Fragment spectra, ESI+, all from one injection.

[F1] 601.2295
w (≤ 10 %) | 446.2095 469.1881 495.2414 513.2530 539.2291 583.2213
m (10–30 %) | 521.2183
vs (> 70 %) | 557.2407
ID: Unknown. Retention time: 562 s.

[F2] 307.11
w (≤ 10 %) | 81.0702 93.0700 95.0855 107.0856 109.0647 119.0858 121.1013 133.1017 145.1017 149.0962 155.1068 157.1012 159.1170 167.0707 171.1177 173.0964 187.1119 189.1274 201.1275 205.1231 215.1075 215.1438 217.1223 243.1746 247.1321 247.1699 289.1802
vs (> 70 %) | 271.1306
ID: Fragments with one fitting formula: 167.0707 C9H11O3+, 121.1013 C9H13+. Retention time: 577 s.

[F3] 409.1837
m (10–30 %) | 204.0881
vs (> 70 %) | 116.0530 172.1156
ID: No annotation. Retention time: 690 s.

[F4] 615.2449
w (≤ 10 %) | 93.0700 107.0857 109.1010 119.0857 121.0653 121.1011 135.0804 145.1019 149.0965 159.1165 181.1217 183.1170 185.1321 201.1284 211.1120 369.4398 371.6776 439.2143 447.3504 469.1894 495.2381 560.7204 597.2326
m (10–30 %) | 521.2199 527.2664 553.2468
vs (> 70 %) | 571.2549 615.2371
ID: No confident match or formula. Retention time: 590 s.

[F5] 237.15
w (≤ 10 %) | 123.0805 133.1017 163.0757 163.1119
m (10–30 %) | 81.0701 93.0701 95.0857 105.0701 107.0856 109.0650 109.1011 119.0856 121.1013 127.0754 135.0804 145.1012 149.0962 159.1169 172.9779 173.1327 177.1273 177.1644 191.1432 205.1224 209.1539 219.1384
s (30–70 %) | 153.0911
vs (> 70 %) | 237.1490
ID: Fragments with one fitting formula: 173.1327 C13H17+, 163.1119 C11H15O+, 159.1169 C12H15+, 149.0962 C10H13O+, 135.0804 C9H11O+, 127.0754 C7H11O2+, 123.0805 C8H11O+, 121.1013 C9H13+, 119.0856 C9H11+, 109.1011 C8H13+, 109.0650 C7H9O+, 107.0856 C8H11+, 105.0701 C8H9+, 95.0857 C7H11+, 93.0701 C7H9+, 81.0701 C6H9+. Retention time: 597 s.

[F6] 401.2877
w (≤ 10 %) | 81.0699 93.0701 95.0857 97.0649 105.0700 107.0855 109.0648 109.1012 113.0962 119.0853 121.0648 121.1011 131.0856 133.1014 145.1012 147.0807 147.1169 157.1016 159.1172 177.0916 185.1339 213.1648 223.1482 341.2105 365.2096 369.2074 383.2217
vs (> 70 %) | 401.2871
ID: Fragments with one fitting formula: 159.1172 C12H15+, 147.1169 C11H15+, 131.0856 C10H11+, 121.1011 C9H13+, 121.0648 C8H9O+, 119.0853 C9H11+, 113.0962 C7H13O+, 109.1012 C8H13+, 109.0648 C7H9O+, 107.0855 C8H11+, 105.0700 C8H9+, 97.0649 C6H9O+, 95.0857 C7H11+, 93.0701 C7H9+, 81.0699 C6H9+. Retention time: 620 s.

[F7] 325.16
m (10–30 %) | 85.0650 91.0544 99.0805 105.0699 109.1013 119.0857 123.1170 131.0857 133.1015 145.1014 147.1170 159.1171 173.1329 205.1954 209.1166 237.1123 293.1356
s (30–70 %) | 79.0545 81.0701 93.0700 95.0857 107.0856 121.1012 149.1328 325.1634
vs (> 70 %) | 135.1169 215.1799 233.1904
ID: Fragments with one fitting formula: 173.1329 C13H17+, 159.1171 C12H15+, 149.1328 C11H17+, 147.1170 C11H15+, 135.1169 C10H15+, 131.0857 C10H11+, 123.1170 C9H15+, 121.1012 C9H13+, 119.0857 C9H11+, 109.1013 C8H13+, 107.0856 C8H11+, 105.0699 C8H9+, 99.0805 C6H11O+, 95.0857 C7H11+, 93.0700 C7H9+, 91.0544 C7H7+, 85.0650 C5H9O+, 81.0701 C6H9+, 79.0545 C6H7+. Commonly read as 91.0544 (benzyl or tropylium), though other structures fit. Retention time: 577 s.

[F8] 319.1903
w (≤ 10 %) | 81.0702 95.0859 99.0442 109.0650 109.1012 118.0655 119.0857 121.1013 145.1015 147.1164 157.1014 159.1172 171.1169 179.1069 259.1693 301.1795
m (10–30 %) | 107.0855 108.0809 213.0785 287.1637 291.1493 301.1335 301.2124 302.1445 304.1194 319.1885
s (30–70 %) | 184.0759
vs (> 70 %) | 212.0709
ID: Fragments with one fitting formula: 171.1169 C13H15+, 159.1172 C12H15+, 121.1013 C9H13+, 119.0857 C9H11+, 118.0655 C8H8N+, 109.1012 C8H13+, 109.0650 C7H9O+, 108.0809 C7H10N+, 107.0855 C8H11+, 99.0442 C5H7O2+, 95.0859 C7H11+, 81.0702 C6H9+. Retention time: 610 s.

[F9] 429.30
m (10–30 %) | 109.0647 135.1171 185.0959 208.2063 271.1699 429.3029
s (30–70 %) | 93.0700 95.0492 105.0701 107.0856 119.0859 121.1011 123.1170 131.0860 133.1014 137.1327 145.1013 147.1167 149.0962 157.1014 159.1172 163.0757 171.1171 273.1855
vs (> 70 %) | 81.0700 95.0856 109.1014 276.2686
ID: Fragments with one fitting formula: 171.1171 C13H15+, 159.1172 C12H15+, 149.0962 C10H13O+, 147.1167 C11H15+, 137.1327 C10H17+, 135.1171 C10H15+, 131.0860 C10H11+, 123.1170 C9H15+, 121.1011 C9H13+, 119.0859 C9H11+, 109.1014 C8H13+, 109.0647 C7H9O+, 107.0856 C8H11+, 105.0701 C8H9+, 95.0856 C7H11+, 95.0492 C6H7O+, 93.0700 C7H9+, 81.0700 C6H9+. Retention time: 616 s.

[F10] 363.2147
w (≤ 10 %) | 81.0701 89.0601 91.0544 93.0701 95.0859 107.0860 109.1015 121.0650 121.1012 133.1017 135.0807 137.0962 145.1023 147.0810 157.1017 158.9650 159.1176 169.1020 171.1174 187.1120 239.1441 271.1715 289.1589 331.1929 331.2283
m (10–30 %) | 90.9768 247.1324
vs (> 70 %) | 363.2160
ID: Fragments with one fitting formula: 171.1174 C13H15+, 169.1020 C13H13+, 137.0962 C9H13O+, 135.0807 C9H11O+, 121.1012 C9H13+, 121.0650 C8H9O+, 109.1015 C8H13+, 107.0860 C8H11+, 95.0859 C7H11+, 93.0701 C7H9+, 91.0544 C7H7+, 89.0601 C4H9O2+, 81.0701 C6H9+. Commonly read as 89.0601 (polyethylene glycol unit), though other structures fit. Retention time: 635 s.

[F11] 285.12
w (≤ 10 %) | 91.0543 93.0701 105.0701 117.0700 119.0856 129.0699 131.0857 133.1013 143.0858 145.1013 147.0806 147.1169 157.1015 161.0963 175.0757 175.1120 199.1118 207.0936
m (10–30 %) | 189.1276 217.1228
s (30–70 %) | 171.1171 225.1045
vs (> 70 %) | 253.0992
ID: Fragments with one fitting formula: 147.1169 C11H15+, 143.0858 C11H11+, 129.0699 C10H9+. Retention time: 576 s.

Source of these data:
Source given for the study: environmental samples
Instrument: Q Exactive
Extract: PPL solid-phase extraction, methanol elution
Latitude and longitude as deposited: 34.85 N, 121.52 W
Method: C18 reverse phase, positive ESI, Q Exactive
Material: seawater dissolved organic matter
Title: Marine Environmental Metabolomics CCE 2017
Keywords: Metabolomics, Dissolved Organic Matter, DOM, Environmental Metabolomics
